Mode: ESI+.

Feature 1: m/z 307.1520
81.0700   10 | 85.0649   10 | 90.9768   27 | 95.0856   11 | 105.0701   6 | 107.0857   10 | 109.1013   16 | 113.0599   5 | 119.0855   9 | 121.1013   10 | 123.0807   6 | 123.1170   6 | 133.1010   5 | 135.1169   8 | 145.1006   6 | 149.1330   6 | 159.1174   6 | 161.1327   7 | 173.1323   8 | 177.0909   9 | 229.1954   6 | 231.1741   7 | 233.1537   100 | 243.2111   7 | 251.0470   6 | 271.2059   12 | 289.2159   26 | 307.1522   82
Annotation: Likely formula C15H24O5 ([M+Na]+, ion C15H24NaO5+). (p = 0.90). Retention 10.1 min.
Peaks: 307.1522: precursor | 233.1537: C15H21O2+ (loss of H3NaO3) | 177.0909: C11H13O2+ | 173.1323: C13H17+ | 161.1327: C12H17+ | 159.1174: C12H15+ | 149.1330: C11H17+ | 145.1006: C11H13+ | 135.1169: C10H15+ | 133.1010: C10H13+ | 123.1170: C9H15+ | 123.0807: C8H11O+ | 121.1013: C9H13+ | 119.0855: C9H11+ | 113.0599: C6H9O2+ | 109.1013: C8H13+ | 107.0857: C8H11+ | 105.0701: C8H9+ | 95.0856: C7H11+ | 85.0649: C5H9O+ | 81.0700: C6H9+
Candidates for C15H24O5 [M+Na]+, with the chance of each: 0.06 Dihydroartemisinin, CC1CCC2C(C)C(O)OC3OC4(C)CCC1C32OO4 | 0.05 CC1COC2OC3(C)CC(O)C4C(C)CCC1C24OO3 | 0.04 Miwanensin, CC1C2CC3(CC(=O)O2)C(C)CC(O)C3(O)C1(C)CO | 0.85 not listed

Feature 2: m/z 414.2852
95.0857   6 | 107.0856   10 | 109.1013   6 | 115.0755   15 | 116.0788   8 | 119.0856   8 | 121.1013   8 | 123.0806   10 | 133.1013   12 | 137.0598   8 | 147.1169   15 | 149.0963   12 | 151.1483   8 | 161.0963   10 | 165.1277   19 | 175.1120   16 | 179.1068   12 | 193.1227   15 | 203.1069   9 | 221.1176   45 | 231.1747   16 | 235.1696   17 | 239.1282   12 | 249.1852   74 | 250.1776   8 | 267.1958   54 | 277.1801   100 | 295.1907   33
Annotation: Likely formula C22H36O6 ([M+NH4]+, ion C22H40NO6+). (p = 0.93). Retention 10.1 min.
Peaks: 295.1907: C17H27O4+ | 267.1958: C16H27O3+ | 249.1852: C16H25O2+ | 239.1282: C13H19O4+ | 235.1696: C15H23O2+ | 221.1176: C13H17O3+ | 203.1069: C13H15O2+ | 193.1227: C12H17O2+ | 179.1068: C11H15O2+ | 175.1120: C12H15O+ | 165.1277: C11H17O+ | 161.0963: C11H13O+ | 151.1483: C11H19+ | 149.0963: C10H13O+ | 147.1169: C11H15+ | 137.0598: C8H9O2+ | 133.1013: C10H13+ | 123.0806: C8H11O+ | 121.1013: C9H13+ | 119.0856: C9H11+ | 115.0755: C6H11O2+ | 109.1013: C8H13+ | 107.0856: C8H11+ | 95.0857: C7H11+

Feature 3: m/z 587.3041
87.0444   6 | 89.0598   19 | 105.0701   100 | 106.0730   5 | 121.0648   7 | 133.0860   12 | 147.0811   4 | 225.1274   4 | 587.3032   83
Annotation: Likely formula C27H48O12 ([M+Na]+, ion C27H48NaO12+). This ion alone may not settle the call. (p = 0.84). Retention 10.1 min.
Peaks: 587.3032: precursor | 225.1274: C16H17O+ | 147.0811: C10H11O+ | 133.0860: C6H13O3+ | 121.0648: C8H9O+ | 105.0701: C8H9+ | 89.0598: C4H9O2+ | 87.0444: C4H7O2+

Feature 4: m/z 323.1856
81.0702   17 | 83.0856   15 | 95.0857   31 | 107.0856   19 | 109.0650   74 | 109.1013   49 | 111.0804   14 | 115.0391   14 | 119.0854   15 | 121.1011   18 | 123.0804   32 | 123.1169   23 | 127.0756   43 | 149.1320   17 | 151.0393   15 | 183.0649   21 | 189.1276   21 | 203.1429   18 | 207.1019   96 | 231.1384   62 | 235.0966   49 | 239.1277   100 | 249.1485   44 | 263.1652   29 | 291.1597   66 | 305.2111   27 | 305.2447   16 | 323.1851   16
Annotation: Likely formula C18H26O5 ([M+H]+, ion C18H27O5+). (p = 0.83). Retention 10.1 min.
Peaks: 323.1851: precursor | 291.1597: C17H23O4+ (loss of CH4O) | 263.1652: C16H23O3+ (loss of C2H4O2) | 249.1485: C15H21O3+ (loss of C3H6O2) | 239.1277: C13H19O4+ (loss of C5H8O) | 235.0966: C13H15O4+ (loss of C5H12O) | 231.1384: C15H19O2+ (loss of C3H8O3) | 207.1019: C12H15O3+ | 203.1429: C14H19O+ | 189.1276: C13H17O+ | 183.0649: C9H11O4+ | 151.0393: C8H7O3+ | 149.1320: C11H17+ | 127.0756: C7H11O2+ | 123.1169: C9H15+ | 123.0804: C8H11O+ | 121.1011: C9H13+ | 119.0854: C9H11+ | 115.0391: C5H7O3+ | 111.0804: C7H11O+ | 109.1013: C8H13+ | 109.0650: C7H9O+ | 107.0856: C8H11+ | 95.0857: C7H11+ | 83.0856: C6H11+ | 81.0702: C6H9+

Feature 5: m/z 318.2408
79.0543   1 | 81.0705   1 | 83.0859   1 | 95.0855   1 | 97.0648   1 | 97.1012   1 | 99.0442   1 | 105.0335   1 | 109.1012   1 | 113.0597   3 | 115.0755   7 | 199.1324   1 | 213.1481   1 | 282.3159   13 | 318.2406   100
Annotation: The ion is C18H33NNaO2+. This ion alone may not settle the call. Retention 10.2 min.

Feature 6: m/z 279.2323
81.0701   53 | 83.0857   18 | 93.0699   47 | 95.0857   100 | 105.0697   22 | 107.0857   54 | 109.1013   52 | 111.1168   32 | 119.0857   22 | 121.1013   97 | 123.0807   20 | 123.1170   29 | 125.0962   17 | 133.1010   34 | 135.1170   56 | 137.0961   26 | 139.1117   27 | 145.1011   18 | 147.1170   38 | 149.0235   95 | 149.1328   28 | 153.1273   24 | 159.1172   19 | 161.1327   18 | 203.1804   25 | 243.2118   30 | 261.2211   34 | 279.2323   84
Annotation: The ion is C18H31O2+. Likely class: Fatty Acyls. (p = 1.00). Retention 10.2 min.
Peaks: 279.2323: precursor | 261.2211: C18H29O+ (loss of H2O) | 243.2118: C18H27+ (loss of 2 H2O) | 203.1804: C15H23+ (loss of C3H8O2) | 161.1327: C12H17+ | 153.1273: C10H17O+ | 149.1328: C11H17+ | 147.1170: C11H15+ | 145.1011: C11H13+ | 139.1117: C9H15O+ | 137.0961: C9H13O+ | 135.1170: C10H15+ | 133.1010: C10H13+ | 125.0962: C8H13O+ | 123.1170: C9H15+ | 123.0807: C8H11O+ | 121.1013: C9H13+ | 119.0857: C9H11+ | 111.1168: C8H15+ | 109.1013: C8H13+ | 107.0857: C8H11+ | 105.0697: C8H9+ | 95.0857: C7H11+ | 93.0699: C7H9+ | 83.0857: C6H11+ | 81.0701: C6H9+

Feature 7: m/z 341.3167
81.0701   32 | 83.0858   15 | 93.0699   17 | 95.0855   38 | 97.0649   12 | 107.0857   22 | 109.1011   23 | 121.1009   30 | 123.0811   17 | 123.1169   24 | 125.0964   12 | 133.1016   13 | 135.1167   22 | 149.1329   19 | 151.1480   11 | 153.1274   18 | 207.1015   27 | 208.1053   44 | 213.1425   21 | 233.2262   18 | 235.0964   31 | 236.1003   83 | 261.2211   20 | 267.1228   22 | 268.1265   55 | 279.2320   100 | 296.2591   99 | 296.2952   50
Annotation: Likely formula C20H40N2O2 ([M+H]+, ion C20H41N2O2+). (p = 0.74). Retention 10.2 min.
Peaks: 296.2952: C19H38NO+ (loss of CH3NO) | 296.2591: C18H34NO2+ (loss of C2H7N) | 233.2262: C17H29+ | 153.1274: C10H17O+ | 151.1480: C11H19+ | 149.1329: C11H17+ | 135.1167: C10H15+ | 133.1016: C10H13+ | 125.0964: C8H13O+ | 123.1169: C9H15+ | 123.0811: C8H11O+ | 121.1009: C9H13+ | 109.1011: C8H13+ | 107.0857: C8H11+ | 97.0649: C6H9O+ | 95.0855: C7H11+ | 93.0699: C7H9+ | 83.0858: C6H11+ | 81.0701: C6H9+
Candidates for C20H40N2O2 [M+H]+, with the chance of each: 0.43 CC(C)CCC(CC(=O)NCCCN(C)C)C1CCOC(C)(C)C1 | 0.57 not listed

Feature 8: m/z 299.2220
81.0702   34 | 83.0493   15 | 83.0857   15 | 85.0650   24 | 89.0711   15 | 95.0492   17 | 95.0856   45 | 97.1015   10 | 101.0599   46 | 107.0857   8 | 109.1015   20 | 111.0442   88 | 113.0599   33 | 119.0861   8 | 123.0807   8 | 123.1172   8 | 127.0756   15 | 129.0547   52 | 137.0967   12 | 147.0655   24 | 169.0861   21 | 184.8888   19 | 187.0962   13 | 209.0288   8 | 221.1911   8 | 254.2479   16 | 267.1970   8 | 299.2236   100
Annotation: Likely formula C17H30O4 ([M+H]+, ion C17H31O4+). (p = 0.72). Retention 10.2 min.
Peaks: 299.2236: precursor | 221.1911: C15H25O+ (loss of C2H6O3) | 187.0962: C9H15O4+ | 169.0861: C9H13O3+ | 147.0655: C6H11O4+ | 137.0967: C9H13O+ | 129.0547: C6H9O3+ | 127.0756: C7H11O2+ | 123.1172: C9H15+ | 123.0807: C8H11O+ | 119.0861: C9H11+ | 113.0599: C6H9O2+ | 111.0442: C6H7O2+ | 109.1015: C8H13+ | 107.0857: C8H11+ | 101.0599: C5H9O2+ | 97.1015: C7H13+ | 95.0856: C7H11+ | 95.0492: C6H7O+ | 85.0650: C5H9O+ | 83.0857: C6H11+ | 83.0493: C5H7O+ | 81.0702: C6H9+
Candidates for C17H30O4 [M+H]+, with the chance of each: 0.11 C=CCOC(=O)CCCCC(=O)OCCCCCCCC (in silico) | 0.89 not listed

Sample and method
Source given for the study: Ocean Environmental Samples
Mass spectrometer: Q Exactive
Run details: method: Q Exactive LC-MS
Study: 220420 PlumesBlooms EnvMetabOrbi
Accession: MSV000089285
